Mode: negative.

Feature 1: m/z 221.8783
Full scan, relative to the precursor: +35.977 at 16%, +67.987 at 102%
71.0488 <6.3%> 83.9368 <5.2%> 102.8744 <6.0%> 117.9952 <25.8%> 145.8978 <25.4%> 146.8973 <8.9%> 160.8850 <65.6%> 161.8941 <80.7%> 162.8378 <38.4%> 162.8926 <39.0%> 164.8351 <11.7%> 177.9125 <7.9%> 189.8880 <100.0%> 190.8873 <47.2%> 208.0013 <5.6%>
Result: Likely inorganic or metal-containing ion. Confidence 0.80. Observed at 33.2 min. Collision energy 21.5.

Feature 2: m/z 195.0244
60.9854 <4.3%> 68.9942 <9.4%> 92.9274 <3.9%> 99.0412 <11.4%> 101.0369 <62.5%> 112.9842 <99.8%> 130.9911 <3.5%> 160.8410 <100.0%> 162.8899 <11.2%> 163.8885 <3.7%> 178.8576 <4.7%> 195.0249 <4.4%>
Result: Likely inorganic or metal-containing ion. Confidence 0.80. Observed at 33.2 min. Collision energy 21.5.

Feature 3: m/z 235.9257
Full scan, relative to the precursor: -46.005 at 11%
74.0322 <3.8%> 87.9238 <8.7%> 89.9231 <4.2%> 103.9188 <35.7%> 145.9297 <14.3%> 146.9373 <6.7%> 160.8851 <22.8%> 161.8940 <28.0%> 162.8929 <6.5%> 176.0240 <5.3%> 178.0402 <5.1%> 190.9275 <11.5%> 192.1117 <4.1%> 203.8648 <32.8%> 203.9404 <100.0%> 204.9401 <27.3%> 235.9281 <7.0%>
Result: Likely inorganic or metal-containing ion. Confidence 0.80. Observed at 33.2 min. Collision energy 21.5.

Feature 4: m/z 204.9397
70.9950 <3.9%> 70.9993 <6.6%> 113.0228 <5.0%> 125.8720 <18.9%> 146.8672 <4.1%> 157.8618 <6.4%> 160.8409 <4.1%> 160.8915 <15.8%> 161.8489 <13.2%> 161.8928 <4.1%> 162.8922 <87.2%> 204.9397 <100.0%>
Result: Likely inorganic or metal-containing ion. Confidence 0.80. Observed at 33.2 min. Collision energy 21.5.

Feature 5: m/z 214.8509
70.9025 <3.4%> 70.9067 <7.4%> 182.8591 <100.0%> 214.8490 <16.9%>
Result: Likely inorganic or metal-containing ion. Confidence 0.80. The spectrum may be mixed. Observed at 33.2 min. Collision energy 21.5.

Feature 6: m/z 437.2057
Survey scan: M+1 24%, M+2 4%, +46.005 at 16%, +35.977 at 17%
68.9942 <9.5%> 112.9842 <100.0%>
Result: Ion formula probably C23H30N2NaO5-. Another ion of the same compound would help confirm this. Observed at 33.2 min. Collision energy 21.5.

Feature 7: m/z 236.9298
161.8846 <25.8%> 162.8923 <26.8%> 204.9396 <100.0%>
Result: Likely inorganic or metal-containing ion. Confidence 0.80. Observed at 33.2 min. Collision energy 21.5.

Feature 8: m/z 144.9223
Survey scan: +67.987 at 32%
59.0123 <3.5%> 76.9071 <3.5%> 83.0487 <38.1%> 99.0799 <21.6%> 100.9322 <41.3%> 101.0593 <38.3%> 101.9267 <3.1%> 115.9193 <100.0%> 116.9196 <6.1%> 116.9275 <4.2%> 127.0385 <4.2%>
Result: Likely inorganic or metal-containing ion. Confidence 0.80. Observed at 33.2 min. Collision energy 21.5.

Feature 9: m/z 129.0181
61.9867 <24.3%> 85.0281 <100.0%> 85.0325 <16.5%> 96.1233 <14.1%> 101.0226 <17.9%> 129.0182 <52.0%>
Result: Likely inorganic or metal-containing ion. A better scan would help confirm this. Confidence 0.78. The spectrum may be mixed. Observed at 33.2 min. Collision energy 21.5.

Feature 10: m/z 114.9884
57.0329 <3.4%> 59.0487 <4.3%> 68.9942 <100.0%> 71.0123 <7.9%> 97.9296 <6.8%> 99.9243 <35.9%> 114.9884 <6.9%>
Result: Likely inorganic or metal-containing ion. A better scan would help confirm this. Confidence 0.78. The spectrum may be mixed. Observed at 33.2 min. Collision energy 21.5.

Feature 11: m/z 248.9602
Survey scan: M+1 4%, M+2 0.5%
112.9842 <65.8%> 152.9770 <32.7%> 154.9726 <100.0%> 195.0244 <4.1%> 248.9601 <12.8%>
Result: Likely inorganic or metal-containing ion. Confidence 0.80. Observed at 33.2 min. Collision energy 21.5.

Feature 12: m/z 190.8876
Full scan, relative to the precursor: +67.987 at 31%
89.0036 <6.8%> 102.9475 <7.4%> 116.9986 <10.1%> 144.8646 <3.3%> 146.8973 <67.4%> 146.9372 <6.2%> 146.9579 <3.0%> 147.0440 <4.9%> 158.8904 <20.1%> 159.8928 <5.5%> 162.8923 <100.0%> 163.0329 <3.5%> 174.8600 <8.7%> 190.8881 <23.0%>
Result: Likely inorganic or metal-containing ion. Confidence 0.80. Observed at 33.2 min. Collision energy 21.5.

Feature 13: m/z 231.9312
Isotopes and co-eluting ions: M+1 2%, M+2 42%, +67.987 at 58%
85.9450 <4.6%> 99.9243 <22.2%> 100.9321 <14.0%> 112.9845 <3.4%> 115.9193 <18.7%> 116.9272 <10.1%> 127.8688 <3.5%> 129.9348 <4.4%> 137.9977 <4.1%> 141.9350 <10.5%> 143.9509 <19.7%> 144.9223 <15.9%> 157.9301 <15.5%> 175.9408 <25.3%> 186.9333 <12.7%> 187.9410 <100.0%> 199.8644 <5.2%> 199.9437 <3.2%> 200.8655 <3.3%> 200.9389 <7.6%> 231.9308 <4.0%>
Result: Likely inorganic or metal-containing ion. Confidence 0.80. Observed at 33.2 min. Collision energy 21.5.

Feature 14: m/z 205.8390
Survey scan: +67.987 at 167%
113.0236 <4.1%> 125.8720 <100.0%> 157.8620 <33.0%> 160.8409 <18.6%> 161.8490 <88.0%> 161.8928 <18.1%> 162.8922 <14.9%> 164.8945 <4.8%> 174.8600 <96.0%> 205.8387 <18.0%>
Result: Likely inorganic or metal-containing ion. Confidence 0.80. Observed at 33.2 min. Collision energy 21.5.

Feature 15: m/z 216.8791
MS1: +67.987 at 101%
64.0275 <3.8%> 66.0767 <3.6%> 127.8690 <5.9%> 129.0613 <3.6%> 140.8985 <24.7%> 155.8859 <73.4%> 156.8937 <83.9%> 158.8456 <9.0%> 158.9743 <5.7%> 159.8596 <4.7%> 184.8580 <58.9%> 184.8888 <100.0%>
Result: Likely inorganic or metal-containing ion. Confidence 0.80. Observed at 33.2 min. Collision energy 21.5.

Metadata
Organism or sample type: Solanum lycopersicum
MS platform: Thermo Q Exactive Plus Orbitrap
Study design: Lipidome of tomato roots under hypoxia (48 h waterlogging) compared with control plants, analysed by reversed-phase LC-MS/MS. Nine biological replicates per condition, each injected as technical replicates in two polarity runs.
Treatment: hypoxia (48 h waterlogging)
Material: roots
Strain: Moneymaker
Method: C30 reversed phase, negative mode
Extract: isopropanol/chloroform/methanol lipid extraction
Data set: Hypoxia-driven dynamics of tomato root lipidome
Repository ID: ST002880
